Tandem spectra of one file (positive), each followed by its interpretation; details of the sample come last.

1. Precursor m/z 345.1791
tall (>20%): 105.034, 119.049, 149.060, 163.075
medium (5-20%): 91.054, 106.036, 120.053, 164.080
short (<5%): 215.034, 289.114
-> Likely formula C15H31O5P ([M+Na]+, ion C15H31NaO5P+). Likely class: Organic phosphonic acids and derivatives. This ion alone may not settle the call. Confidence 0.72. Eluted at 6.7 min.
Peak assignments: 91.054 C7H7+; 105.034 C7H5O+; 119.049 C8H7O+; 149.060 C9H9O2+; 163.075 C10H11O2+

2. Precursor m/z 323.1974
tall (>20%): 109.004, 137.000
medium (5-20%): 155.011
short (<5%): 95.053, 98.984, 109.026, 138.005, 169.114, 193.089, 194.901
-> Likely formula C15H31O5P ([M+H]+, ion C15H32O5P+). Confidence 0.77. Eluted at 6.7 min.
Peak assignments: 98.984 H4O4P+; 109.004 C2H6O3P+; 137.000 C3H6O4P+; 155.011 C3H8O5P+
Chance of each structure for C15H31O5P [M+H]+: butyl 3-dibutoxyphosphorylpropanoate, CCCCOC(=O)CCP(=O)(OCCCC)OCCCC 0.49; not listed 0.51

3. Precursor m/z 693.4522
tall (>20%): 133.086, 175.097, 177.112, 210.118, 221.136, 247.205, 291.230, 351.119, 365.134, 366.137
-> Unassigned. Eluted at 6.8 min.

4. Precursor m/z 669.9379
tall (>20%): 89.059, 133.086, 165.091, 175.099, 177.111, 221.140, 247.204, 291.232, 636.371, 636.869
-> By mass alone: 133.086 C6H13O3+, 89.059 C4H9O2+. Eluted at 7.0 min.

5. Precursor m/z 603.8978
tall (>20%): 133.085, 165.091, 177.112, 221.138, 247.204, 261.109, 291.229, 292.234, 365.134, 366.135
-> Unassigned. Eluted at 7.0 min.

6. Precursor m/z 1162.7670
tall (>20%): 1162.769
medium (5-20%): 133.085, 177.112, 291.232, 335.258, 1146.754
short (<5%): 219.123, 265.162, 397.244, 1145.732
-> Unknown. Eluted at 7.1 min.

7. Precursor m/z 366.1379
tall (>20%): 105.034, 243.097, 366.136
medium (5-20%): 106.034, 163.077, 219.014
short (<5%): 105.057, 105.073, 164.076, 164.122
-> Best ion formula, uncertain: C14H24NO10+. Possibly formed in the source. Eluted at 7.1 min.

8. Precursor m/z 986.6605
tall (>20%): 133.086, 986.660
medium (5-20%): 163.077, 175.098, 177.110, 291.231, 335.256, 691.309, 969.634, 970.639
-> Best ion formula, uncertain: C49H96NO18+. Confidence 0.55. Eluted at 7.1 min.
Peak assignments: 133.086 C6H13O3+; 175.098 C11H13NO+•; 291.231 C19H31O2+; 335.256 C21H35O3+; 969.634 C49H93O18+ (loss of NH3); 986.660 C49H96NO18+ (precursor)

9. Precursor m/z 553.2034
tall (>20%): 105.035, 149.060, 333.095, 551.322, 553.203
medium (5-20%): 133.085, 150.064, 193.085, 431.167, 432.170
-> Likely formula C28H34O10 ([M+Na]+, ion C28H34NaO10+). Confidence 0.72. Eluted at 7.1 min.
Peak assignments: 133.085 C6H13O3+; 149.060 C9H9O2+; 193.085 C11H13O3+; 553.203 C28H34NaO10+ (precursor)
Chance of each structure for C28H34O10 [M+Na]+: bis[2-(2-benzoyloxyethoxy)ethyl] hexanedioate, O=C(CCCCC(=O)OCCOCCOC(=O)c1ccccc1)OCCOCCOC(=O)c1ccccc1 0.30; not listed 0.70

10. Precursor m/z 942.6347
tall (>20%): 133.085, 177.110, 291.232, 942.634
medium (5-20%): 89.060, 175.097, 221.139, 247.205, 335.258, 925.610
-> Precursor loses NH3 to 925.610. By mass alone: 89.060 C4H9O2+. Eluted at 7.1 min.

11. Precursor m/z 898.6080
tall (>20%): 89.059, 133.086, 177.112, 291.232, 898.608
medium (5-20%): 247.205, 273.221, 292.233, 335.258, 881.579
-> [M+NH4]+ of C45H84O16; best candidate, uncertain: CCCCCCCCCc1ccc(OCCOCCOCCOCCOCCOCCOCCOCCOCCOCCOCCOCCOCCOCCOCCO)cc1. This scan alone may not settle the call. Confidence 0.62. Eluted at 7.2 min.
Peak assignments: 89.059 C4H9O2+; 133.086 C6H13O3+; 177.112 C8H17O4+; 247.205 C17H27O+; 273.221 C19H29O+; 291.232 C19H31O2+; 335.258 C21H35O3+; 881.579 C45H85O16+ (loss of NH3); 898.608 C45H88NO16+ (precursor)
Chance of each structure for C45H84O16 [M+NH4]+: CCCCCCCCCc1ccc(OCCOCCOCCOCCOCCOCCOCCOCCOCCOCCOCCOCCOCCOCCOCCO)cc1 0.62; not listed 0.38

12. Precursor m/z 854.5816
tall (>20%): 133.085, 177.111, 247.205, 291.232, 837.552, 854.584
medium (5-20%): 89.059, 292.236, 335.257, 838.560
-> Likely formula C43H80O15 ([M+NH4]+, ion C43H84NO15+). Confidence 0.75. Eluted at 7.2 min.
Peak assignments: 89.059 C4H9O2+; 133.085 C6H13O3+; 177.111 C8H17O4+; 247.205 C17H27O+; 291.232 C19H31O2+; 335.257 C21H35O3+; 837.552 C43H81O15+ (loss of NH3); 854.584 C43H84NO15+ (precursor)
Chance of each structure for C43H80O15 [M+NH4]+: CCCCCCCCCc1ccc(OCCOCCOCCOCCOCCOCCOCCOCCOCCOCCOCCOCCOCCOCCO)cc1 0.41; CCCCCCC(C)(C)c1ccc(OCCOCCOCCOCCOCCOCCOCCOCCOCCOCCOCCOCCOCCOCCO)cc1 0.19; not listed 0.40

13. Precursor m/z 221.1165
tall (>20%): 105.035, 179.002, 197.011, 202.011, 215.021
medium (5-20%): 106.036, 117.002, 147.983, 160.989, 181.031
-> Composition C13H17O3+; not identified further. This scan alone may not settle the call. Some main peaks are unassigned, so the spectrum may be mixed. Eluted at 7.2 min.

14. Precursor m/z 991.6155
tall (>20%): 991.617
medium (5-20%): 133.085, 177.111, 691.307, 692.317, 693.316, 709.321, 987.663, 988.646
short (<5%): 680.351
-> Best ion formula, uncertain: C49H92NaO18+. This ion alone may not settle the call. Eluted at 7.2 min.

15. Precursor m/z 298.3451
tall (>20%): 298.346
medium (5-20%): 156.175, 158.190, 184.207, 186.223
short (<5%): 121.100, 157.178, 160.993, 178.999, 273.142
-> Best ion formula, uncertain: C20H44N+. Eluted at 7.2 min.

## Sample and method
Species: Homo sapiens
Instrument: maXis
Study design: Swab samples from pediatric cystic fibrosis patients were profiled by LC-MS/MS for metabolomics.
Clinical group: pediatric cystic fibrosis
Method: maXis LC-MS/MS
Dataset: Pediatric CF samples
